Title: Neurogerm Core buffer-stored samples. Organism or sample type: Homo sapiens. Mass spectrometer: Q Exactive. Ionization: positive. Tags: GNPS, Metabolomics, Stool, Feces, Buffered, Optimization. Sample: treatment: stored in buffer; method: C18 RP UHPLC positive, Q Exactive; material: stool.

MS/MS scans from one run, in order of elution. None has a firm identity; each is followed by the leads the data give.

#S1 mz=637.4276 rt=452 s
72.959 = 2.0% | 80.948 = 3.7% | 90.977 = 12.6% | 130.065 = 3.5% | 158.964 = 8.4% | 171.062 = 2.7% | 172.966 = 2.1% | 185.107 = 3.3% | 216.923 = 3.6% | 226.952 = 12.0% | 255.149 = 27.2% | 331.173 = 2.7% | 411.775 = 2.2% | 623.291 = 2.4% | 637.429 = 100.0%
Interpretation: Composition C34H62NaO9+; not identified further. Another ion of the same compound would help confirm this.

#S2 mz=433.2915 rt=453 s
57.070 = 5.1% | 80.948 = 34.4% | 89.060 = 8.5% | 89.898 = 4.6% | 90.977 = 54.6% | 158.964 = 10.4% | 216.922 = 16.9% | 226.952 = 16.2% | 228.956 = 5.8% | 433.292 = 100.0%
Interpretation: Best ion formula, uncertain: C24H42NaO5+. Another ion of the same compound would help confirm this.

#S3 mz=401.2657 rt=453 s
57.070 = 13.3% = C4H9+ | 89.060 = 17.9% | 90.976 = 4.5% | 121.065 = 21.1% = C8H9O+ | 122.068 = 3.3% | 128.953 = 3.3% | 129.987 = 13.3% | 133.085 = 8.3% | 147.080 = 1.8% = C10H11O+ | 165.091 = 12.2% = C10H13O2+ | 177.112 = 1.4% | 197.975 = 1.7% | 209.117 = 3.6% = C12H17O3+ (loss of C11H21NaO) | 271.153 = 29.8% | 272.157 = 10.4% | 341.247 = 3.0% = C23H33O2+ (loss of H5NaO2) | 383.279 = 3.6% | 401.266 = 100.0% = C23H38NaO4+ precursor
Interpretation: Likely formula C23H38O4 ([M+Na]+, ion C23H38NaO4+).

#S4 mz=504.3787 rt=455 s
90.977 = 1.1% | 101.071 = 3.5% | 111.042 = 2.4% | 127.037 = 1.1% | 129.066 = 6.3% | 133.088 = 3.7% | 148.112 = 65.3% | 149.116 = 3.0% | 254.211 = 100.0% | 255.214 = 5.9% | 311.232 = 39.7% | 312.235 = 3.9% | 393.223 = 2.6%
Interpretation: Low-mass fragments fit 148.112 C10H14N+, 129.066 C5H9N2O2+. Formula candidates: C29H50N3O4+, score 0.31.

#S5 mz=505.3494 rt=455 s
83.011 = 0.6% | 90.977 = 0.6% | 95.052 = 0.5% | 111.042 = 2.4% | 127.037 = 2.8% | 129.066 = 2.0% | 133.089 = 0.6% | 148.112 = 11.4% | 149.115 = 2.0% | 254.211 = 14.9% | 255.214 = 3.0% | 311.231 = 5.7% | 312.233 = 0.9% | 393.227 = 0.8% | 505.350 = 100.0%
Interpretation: Best ion formula, uncertain: C28H50NaO6+. A better scan would help confirm this.

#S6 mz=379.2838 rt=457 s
67.055 = 44.4% = C5H7+ | 69.070 = 16.2% = C5H9+ | 79.054 = 19.7% = C6H7+ | 81.034 = 58.7% = C5H5O+ | 81.070 = 47.1% = C6H9+ | 87.044 = 28.6% = C4H7O2+ | 90.977 = 14.5% | 93.070 = 28.7% = C7H9+ | 95.049 = 94.1% = C6H7O+ | 95.085 = 37.5% = C7H11+ | 107.049 = 18.5% = C7H7O+ | 107.086 = 19.2% = C8H11+ | 109.101 = 18.6% = C8H13+ | 113.060 = 100.0% = C6H9O2+ | 121.101 = 34.8% = C9H13+ | 131.086 = 13.6% = C10H11+ | 135.117 = 34.1% = C10H15+ | 219.210 = 22.2% = C16H27+ (loss of C7H12O4)
Interpretation: Best ion formula, uncertain: C23H39O4+.
Possible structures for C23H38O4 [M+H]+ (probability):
- Persenone A, CCCCCC=CCC=CCCCCCC=CC(=O)CC(O)COC(C)=O: 0.49
- not listed: 0.51

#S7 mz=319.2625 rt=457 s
67.055 = 14.7% = C5H7+ | 79.054 = 7.3% = C6H7+ | 81.070 = 24.6% = C6H9+ | 83.086 = 9.7% = C6H11+ | 87.044 = 41.7% = C4H7O2+ | 90.977 = 35.8% | 91.055 = 8.7% = C7H7+ | 93.070 = 22.4% = C7H9+ | 95.049 = 23.6% = C6H7O+ | 95.086 = 10.6% = C7H11+ | 109.101 = 8.7% = C8H13+ | 113.060 = 100.0% = C6H9O2+ | 119.085 = 8.8% = C9H11+ | 121.101 = 8.3% = C9H13+ (loss of C12H22O2) | 133.101 = 7.5% = C10H13+ (loss of C11H22O2) | 135.117 = 7.6% = C10H15+ (loss of C11H20O2) | 181.121 = 7.3% | 319.261 = 7.3% = C21H35O2+ precursor
Interpretation: Tentatively the lipid FA 20:4 methyl ester (C21H34O2, [M+H]+).

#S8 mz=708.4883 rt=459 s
57.070 = 39.0% = C4H9+ (*C(C)(C)C) | 73.029 = 1.8% | 87.044 = 22.6% = C4H7O2+ | 89.060 = 100.0% = C4H9O2+ (*CCOCCO) | 90.976 = 3.1% | 121.065 = 19.5% = C8H9O+ | 131.070 = 3.5% | 133.086 = 69.3% = C6H13O3+ (*CCOCCOCCO) | 147.080 = 13.2% = C10H11O+ | 165.091 = 12.1% = C10H13O2+ | 175.097 = 3.0% | 177.112 = 16.8% = C8H17O4+ (*CCOCCOCCOCCO) | 233.191 = 24.4% = C16H25O+ (*CCOc1ccc(C(C)(C)CC(C)(C)C)cc1) | 259.205 = 3.5% | 277.216 = 26.2% = C18H29O2+ (*CCOCCOc1ccc(C(C)(C)CC(C)(C)C)cc1) | 321.241 = 4.1% = C20H33O3+ (*CCOCCOCCOc1ccc(C(C)(C)CC(C)(C)C)cc1) | 460.724 = 2.7%
Interpretation: [M+NH4]+ of C36H66O12, probably Octoxynol-11, CC(C)(C)CC(C)(C)c1ccc(OCCOCCOCCOCCOCCOCCOCCOCCOCCOCCOCCO)cc1. Likely class: Benzene and substituted derivatives.
Possible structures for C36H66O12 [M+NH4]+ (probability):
- Octoxynol-11, CC(C)(C)CC(C)(C)c1ccc(OCCOCCOCCOCCOCCOCCOCCOCCOCCOCCOCCO)cc1: 0.75
- CCCCCCCCc1ccc(OCCOCCOCCOCCOCCOCCOCCOCCOCCOCCOCCO)cc1: 0.03
- not listed: 0.22

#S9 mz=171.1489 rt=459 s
54.916 = 0.9% | 55.055 = 5.7% = C4H7+ (loss of C5H12N2O) | 62.982 = 2.5% | 70.065 = 1.2% | 72.045 = 42.5% = C3H6NO+ (loss of C6H13N) | 83.085 = 10.1% = C6H11+ (loss of C3H8N2O) | 88.952 = 7.9% | 89.071 = 81.6% = C3H9N2O+ (loss of C6H10) | 90.977 = 1.5% | 103.954 = 1.8% | 130.061 = 1.9% | 130.966 = 2.5% | 140.052 = 8.9% | 148.977 = 6.9% | 154.123 = 5.3% = C9H16NO+ (loss of NH3) | 171.149 = 100.0% = C9H19N2O+ precursor
Interpretation: Likely formula C9H18N2O ([M+H]+, ion C9H19N2O+).
Possible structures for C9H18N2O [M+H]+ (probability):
- 3-Cyclohexyl-1,1-dimethylurea, CN(C)C(=O)NC1CCCCC1: 0.28
- not listed: 0.72

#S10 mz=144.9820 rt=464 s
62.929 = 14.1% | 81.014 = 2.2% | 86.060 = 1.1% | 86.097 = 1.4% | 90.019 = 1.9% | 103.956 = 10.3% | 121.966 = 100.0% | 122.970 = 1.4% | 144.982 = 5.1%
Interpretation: Reads as inorganic or metal-containing ion.

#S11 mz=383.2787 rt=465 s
57.070 = 62.0% = C4H9+ (*C(C)(C)C) | 80.948 = 5.6% | 81.070 = 6.0% = C6H9+ | 89.060 = 66.2% | 93.070 = 16.5% = C7H9+ | 95.085 = 8.6% = C7H11+ | 109.101 = 5.9% = C8H13+ | 121.065 = 100.0% = C8H9O+ | 121.101 = 8.1% = C9H13+ | 129.988 = 5.1% | 133.086 = 28.1% | 147.080 = 6.9% = C10H11O+ | 165.091 = 51.3% = C10H13O2+ | 177.112 = 6.6% | 209.118 = 8.9% = C12H17O3+ (loss of C10H22O2) | 271.154 = 69.3% = C14H23O5+ (*c1ccc(OCCOCCOCCOCCO)cc1) | 316.185 = 5.8% | 383.279 = 6.2% = C22H39O5+ precursor
Interpretation: [M+H]+ of C22H38O5, probably Triton X-45(n=4), CC(C)(C)CC(C)(C)c1ccc(OCCOCCOCCOCCO)cc1. Likely class: Benzene and substituted derivatives.
Possible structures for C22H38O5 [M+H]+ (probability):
- Triton X-45(n=4), CC(C)(C)CC(C)(C)c1ccc(OCCOCCOCCOCCO)cc1: 0.76
- not listed: 0.24

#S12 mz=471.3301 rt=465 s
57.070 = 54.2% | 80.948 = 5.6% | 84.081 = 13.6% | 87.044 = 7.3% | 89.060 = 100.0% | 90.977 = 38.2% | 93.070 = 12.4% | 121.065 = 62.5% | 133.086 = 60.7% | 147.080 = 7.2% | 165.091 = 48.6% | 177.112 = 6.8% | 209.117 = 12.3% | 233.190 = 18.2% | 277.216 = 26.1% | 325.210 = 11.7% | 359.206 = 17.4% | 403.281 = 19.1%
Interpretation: Low-mass fragments fit 133.086 C6H13O3+, 121.065 C8H9O+, 93.070 C7H9+, 89.060 C4H9O2+, 87.044 C4H7O2+, 84.081 C5H10N+, 57.070 C4H9+.

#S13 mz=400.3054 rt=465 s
57.070 = 44.3% = C4H9+ (*C(C)(C)C) | 71.086 = 6.1% = C5H11+ (*CC(C)(C)C) | 89.060 = 54.0% | 93.070 = 7.0% = C7H9+ | 95.086 = 5.3% = C7H11+ | 109.101 = 5.4% = C8H13+ | 121.065 = 53.8% = C8H9O+ | 128.954 = 6.2% | 133.086 = 23.6% | 135.117 = 6.3% = C10H15+ | 147.080 = 7.0% = C10H11O+ | 165.091 = 41.3% = C10H13O2+ | 177.112 = 8.5% | 199.073 = 7.0% | 209.117 = 9.4% = C12H17O3+ (loss of C10H25NO2) | 271.153 = 100.0% = C14H23O5+ (*c1ccc(OCCOCCOCCOCCO)cc1) | 272.157 = 8.0% | 383.280 = 7.2% = C22H39O5+ (loss of NH3)
Interpretation: [M+NH4]+ of C22H38O5, probably Triton X-45(n=4), CC(C)(C)CC(C)(C)c1ccc(OCCOCCOCCOCCO)cc1. Likely class: Benzene and substituted derivatives.
Possible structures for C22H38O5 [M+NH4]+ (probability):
- Triton X-45(n=4), CC(C)(C)CC(C)(C)c1ccc(OCCOCCOCCOCCO)cc1: 0.78
- not listed: 0.22

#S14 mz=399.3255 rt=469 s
55.055 = 21.4% = C4H7+ | 57.070 = 52.2% = C4H9+ | 69.070 = 32.0% = C5H9+ | 81.034 = 25.1% = C5H5O+ | 81.070 = 30.4% = C6H9+ | 83.086 = 22.1% = C6H11+ | 89.060 = 38.8% | 93.070 = 21.3% = C7H9+ | 95.086 = 45.1% = C7H11+ | 109.101 = 34.1% = C8H13+ | 121.065 = 52.8% = C8H9O+ | 121.101 = 30.2% = C9H13+ | 133.085 = 22.4% | 133.101 = 33.8% = C10H13+ | 165.091 = 25.8% = C10H13O2+ | 271.154 = 100.0% | 303.268 = 26.8% = C21H35O+ (loss of C6H8O) | 381.315 = 74.6% = C27H41O+ (loss of H2O)
Interpretation: Composition C27H43O2+; not identified further.
Possible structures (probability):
- Calcitriol, C=C1C(=CC=C2CCCC3(C)C2CCC3C(C)CCCC(C)(C)O)CC(O)CC1O as [M+H-H2O]+: 0.26
- 9,10-seco-5,7,10(19),22-cholestatetraene-1,3-diol, C=C1C(=CC=C2CCCC3(C)C2CCC3C(C)C=CCC(C)C)CC(O)CC1O as [M+H]+: 0.15
- CC(C)CCCC(C)C1CCC2C3CC(=O)C4CC(=O)C=CC4(C)C3CCC12C as [M+H]+: 0.06
- C=C1CCC(O)CC1=CC=C1CCCC2(C=O)C1CCC2C(C)CCCC(C)C as [M+H]+: 0.05
- C=C1CCC(O)C(O)C1=CC=C1CCCC2(C)C1CCC2C(C)CCCC(C)(C)O as [M+H-H2O]+: 0.03
- not listed: 0.45

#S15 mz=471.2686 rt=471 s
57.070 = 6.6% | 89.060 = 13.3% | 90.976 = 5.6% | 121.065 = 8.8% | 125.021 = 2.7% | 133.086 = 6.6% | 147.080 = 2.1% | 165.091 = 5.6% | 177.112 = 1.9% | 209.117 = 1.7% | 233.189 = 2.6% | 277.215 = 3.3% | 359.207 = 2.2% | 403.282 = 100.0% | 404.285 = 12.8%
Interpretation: Low-mass fragments fit 133.086 C6H13O3+, 121.065 C8H9O+, 89.060 C4H9O2+, 57.070 C4H9+. Formula candidates: C23H39N2O8+, score 0.31.

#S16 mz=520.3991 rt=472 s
81.070 = 11.9% = C6H9+ | 89.060 = 4.1% | 90.977 = 3.5% | 95.085 = 10.0% = C7H11+ | 129.090 = 2.7% | 133.100 = 2.7% | 135.116 = 7.7% = C10H15+ | 147.117 = 3.5% | 149.132 = 3.8% | 161.132 = 3.0% | 189.162 = 2.9% | 195.138 = 4.0% = C12H19O2+ | 215.179 = 9.5% = C16H23+ | 221.154 = 4.6% = C14H21O2+ | 247.168 = 3.5% | 339.268 = 12.1% | 357.278 = 100.0% = C24H37O2+ (loss of C7H17NO3) | 358.283 = 11.0%
Interpretation: Best ion formula, uncertain: C31H54NO5+.
Possible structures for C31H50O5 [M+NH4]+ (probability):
- CC(CCC(=O)O)C1CCC2C3CCC4CC(OC(=O)C5CCCCC5)CCC4(C)C3CC(O)C12C (in silico): 0.07
- CC(CCC(=O)O)C1CCC2C3C(O)CC4CC(OC(=O)C5CCCCC5)CCC4(C)C3CCC12C (in silico): 0.05
- not listed: 0.88

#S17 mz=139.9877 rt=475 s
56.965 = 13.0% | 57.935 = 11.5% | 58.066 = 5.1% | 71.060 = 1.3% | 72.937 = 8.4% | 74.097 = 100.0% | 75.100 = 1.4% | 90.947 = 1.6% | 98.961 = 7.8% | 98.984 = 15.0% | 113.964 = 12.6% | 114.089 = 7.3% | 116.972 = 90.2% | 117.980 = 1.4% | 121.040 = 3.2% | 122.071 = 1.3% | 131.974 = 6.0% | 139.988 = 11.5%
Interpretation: Reads as inorganic or metal-containing ion. A better scan would help confirm this.

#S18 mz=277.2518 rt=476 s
74.907 = 7.3% | 75.025 = 6.8% | 80.948 = 26.6% | 81.019 = 7.1% | 82.945 = 12.0% | 90.976 = 47.6% | 95.049 = 100.0% = C6H7O+ (loss of C13H26) | 149.063 = 7.6% | 157.154 = 8.6% | 165.054 = 8.6% | 177.843 = 6.9% | 277.252 = 14.9% = C19H33O+ precursor
Interpretation: Best ion formula, uncertain: C19H33O+.

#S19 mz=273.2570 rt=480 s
57.070 = 9.7% = C4H9+ | 69.070 = 12.1% = C5H9+ | 81.070 = 17.6% = C6H9+ (loss of C14H24) | 90.055 = 100.0% | 91.058 = 9.3% | 95.085 = 21.0% = C7H11+ (loss of C13H22) | 107.086 = 14.0% = C8H11+ (loss of C12H22) | 109.101 = 21.0% = C8H13+ (loss of C12H20) | 121.101 = 13.9% = C9H13+ (loss of C11H20) | 123.116 = 26.6% = C9H15+ (loss of C11H18) | 135.117 = 10.6% = C10H15+ (loss of C10H18) | 149.132 = 32.7% = C11H17+ (loss of C9H16) | 161.132 = 10.0% = C12H17+ (loss of C8H16) | 163.148 = 22.9% = C12H19+ (loss of C8H14) | 177.164 = 14.8% = C13H21+ (loss of C7H12) | 203.180 = 13.9% = C15H23+ (loss of C5H10) | 217.195 = 14.4% = C16H25+ (loss of C4H8) | 273.257 = 47.7% = C20H33+ precursor
Interpretation: Composition C20H33+; not identified further.

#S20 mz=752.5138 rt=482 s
57.070 = 49.7% = C4H9+ (*C(C)(C)C) | 87.044 = 31.4% = C4H7O2+ | 89.060 = 100.0% = C4H9O2+ (*CCOCCO) | 90.977 = 10.0% | 121.064 = 10.2% = C8H9O+ | 133.086 = 68.9% = C6H13O3+ (*CCOCCOCCO) | 157.833 = 6.1% | 165.091 = 8.2% = C10H13O2+ | 177.112 = 9.9% = C8H17O4+ (*CCOCCOCCOCCO) | 226.951 = 6.9% | 233.190 = 26.1% = C16H25O+ (*CCOc1ccc(C(C)(C)CC(C)(C)C)cc1) | 237.115 = 5.8% | 277.216 = 28.1% = C18H29O2+ (*CCOCCOc1ccc(C(C)(C)CC(C)(C)C)cc1) | 321.241 = 6.7% = C20H33O3+ (*CCOCCOCCOc1ccc(C(C)(C)CC(C)(C)C)cc1) | 401.884 = 6.0% | 481.734 = 5.7% | 524.638 = 5.7% | 709.705 = 6.3%
Interpretation: [M+NH4]+ of C38H70O13, probably CC(C)(C)CC(C)(C)c1ccc(OCCOCCOCCOCCOCCOCCOCCOCCOCCOCCOCCOCCO)cc1. Likely class: Benzene and substituted derivatives.
Possible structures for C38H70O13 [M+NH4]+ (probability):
- CC(C)(C)CC(C)(C)c1ccc(OCCOCCOCCOCCOCCOCCOCCOCCOCCOCCOCCOCCO)cc1: 0.73
- CCCCCCCCc1ccc(OCCOCCOCCOCCOCCOCCOCCOCCOCCOCCOCCOCCO)cc1: 0.04
- not listed: 0.23

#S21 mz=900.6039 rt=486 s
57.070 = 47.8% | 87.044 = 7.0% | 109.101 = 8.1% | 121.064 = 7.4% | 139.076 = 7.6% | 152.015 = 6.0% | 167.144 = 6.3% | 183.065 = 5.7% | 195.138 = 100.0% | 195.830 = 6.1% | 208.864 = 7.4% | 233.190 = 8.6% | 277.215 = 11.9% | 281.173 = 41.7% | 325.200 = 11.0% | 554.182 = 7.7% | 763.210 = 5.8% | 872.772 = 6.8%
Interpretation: Low-mass fragments fit 167.144 C11H19O+, 109.101 C8H13+, 87.044 C4H7O2+, 57.070 C4H9+.

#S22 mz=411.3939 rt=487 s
57.070 = 7.9% = C4H9+ | 80.948 = 78.2% | 82.023 = 7.3% | 86.096 = 50.9% = C5H12N+ | 90.977 = 50.7% | 95.085 = 6.9% = C7H11+ | 128.107 = 43.4% = C7H14NO+ | 129.987 = 24.9% | 140.068 = 8.1% | 145.133 = 100.0% = C7H17N2O+ | 193.110 = 6.6% | 206.894 = 7.0% | 216.923 = 30.4% | 226.952 = 9.1% | 277.867 = 6.7% | 296.352 = 7.3% | 352.360 = 6.8% | 411.395 = 31.7% = C25H51N2O2+ precursor
Interpretation: Likely formula C25H50N2O2 ([M+H]+, ion C25H51N2O2+).
Possible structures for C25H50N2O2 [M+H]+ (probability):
- CCCCCCCCCCCCCCCCCC(=O)NCCCCCNC(C)=O (in silico): 0.18
- not listed: 0.82

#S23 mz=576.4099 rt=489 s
57.070 = 59.2% = C4H9+ | 87.044 = 22.4% = C4H7O2+ | 89.060 = 100.0% = C4H9O2+ | 90.977 = 39.8% | 93.070 = 3.5% | 121.065 = 31.4% = C8H9O+ | 133.086 = 80.7% = C6H13O3+ | 147.080 = 14.9% = C10H11O+ | 158.964 = 23.2% | 165.091 = 18.6% = C10H13O2+ | 177.113 = 22.3% = C8H17O4+ | 209.117 = 4.9% = C12H17O3+ | 226.951 = 20.7% | 233.190 = 30.0% = C16H25O+ | 277.216 = 41.6% = C18H29O2+ | 447.259 = 15.6% = C22H39O9+ (loss of C8H19N) | 447.345 = 4.4% = C28H47O4+ (loss of C2H11NO5) | 559.386 = 13.8% = C30H55O9+ (loss of NH3)
Interpretation: Tentatively CCCCCCCCc1ccc(OCCOCCOCCOCCOCCOCCOCCOCCO)cc1 or a related isomer (C30H54O9, [M+NH4]+). Likely class: Benzene and substituted derivatives.
Possible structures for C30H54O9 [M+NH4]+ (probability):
- Anapoe-X-114, CC(C)(C)CC(C)(C)c1ccc(OCCOCCOCCOCCOCCOCCOCCOCCO)cc1: 0.30
- CCCCCCCCc1ccc(OCCOCCOCCOCCOCCOCCOCCOCCO)cc1: 0.27
- not listed: 0.43

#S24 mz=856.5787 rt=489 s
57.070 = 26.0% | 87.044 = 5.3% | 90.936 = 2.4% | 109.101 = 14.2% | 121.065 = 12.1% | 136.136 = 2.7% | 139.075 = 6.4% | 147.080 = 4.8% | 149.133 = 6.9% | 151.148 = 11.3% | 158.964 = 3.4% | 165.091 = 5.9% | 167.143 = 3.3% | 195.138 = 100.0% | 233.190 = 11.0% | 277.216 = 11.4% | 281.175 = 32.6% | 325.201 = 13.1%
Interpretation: Low-mass fragments fit 151.148 C11H19+, 149.133 C11H17+, 121.065 C8H9O+, 109.101 C8H13+, 87.044 C4H7O2+, 57.070 C4H9+.

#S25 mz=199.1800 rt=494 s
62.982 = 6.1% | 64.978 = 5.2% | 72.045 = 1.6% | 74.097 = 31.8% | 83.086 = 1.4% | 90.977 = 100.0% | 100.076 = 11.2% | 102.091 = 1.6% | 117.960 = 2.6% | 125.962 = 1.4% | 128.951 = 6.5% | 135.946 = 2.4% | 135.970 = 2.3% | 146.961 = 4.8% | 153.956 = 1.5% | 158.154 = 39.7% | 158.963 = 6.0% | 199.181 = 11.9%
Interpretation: Best ion formula, uncertain: C11H23N2O+. Much of the strong signal is not assigned to this ion.
